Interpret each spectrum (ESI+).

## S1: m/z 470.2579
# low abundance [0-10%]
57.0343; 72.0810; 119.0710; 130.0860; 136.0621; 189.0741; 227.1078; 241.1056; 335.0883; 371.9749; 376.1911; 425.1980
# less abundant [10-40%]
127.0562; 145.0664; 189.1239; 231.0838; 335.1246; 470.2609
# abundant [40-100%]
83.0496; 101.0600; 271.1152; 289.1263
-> Small ions: 136.0621 C5H6N5+, 119.0710 C5H11O3+, 101.0600 C5H9O2+, 83.0496 C5H7O+, 72.0810 C4H10N+. Elutes at 1.9 min.

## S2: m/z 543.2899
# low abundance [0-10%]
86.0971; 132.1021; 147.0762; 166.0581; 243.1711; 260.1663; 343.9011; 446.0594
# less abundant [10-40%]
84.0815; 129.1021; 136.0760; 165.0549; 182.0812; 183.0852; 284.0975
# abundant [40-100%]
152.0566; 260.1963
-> Small ions: 147.0762 C5H11N2O3+, 136.0760 C8H10NO+, 132.1021 C6H14NO2+, 129.1021 C6H13N2O+, 86.0971 C5H12N+, 84.0815 C5H10N+. Elutes at 1.9 min.

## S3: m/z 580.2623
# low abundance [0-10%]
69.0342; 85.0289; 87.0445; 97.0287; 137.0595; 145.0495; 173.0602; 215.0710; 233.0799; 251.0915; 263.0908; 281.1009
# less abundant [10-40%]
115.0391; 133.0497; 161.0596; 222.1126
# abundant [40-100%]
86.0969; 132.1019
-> Small ions: 133.0497 C5H9O4+, 132.1019 C6H14NO2+, 115.0391 C5H7O3+, 97.0287 C5H5O2+, 86.0969 C5H12N+. Commonly read as 86.0969 (leucine or isoleucine immonium), though other structures fit. Ranked ion formulas (unconfirmed): C25H42NO14+ (92% of fragment height). Elutes at 1.9 min.

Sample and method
Organism or sample type: Levisticum officinale
Mass spectrometer: Orbitrap Fusion
Sample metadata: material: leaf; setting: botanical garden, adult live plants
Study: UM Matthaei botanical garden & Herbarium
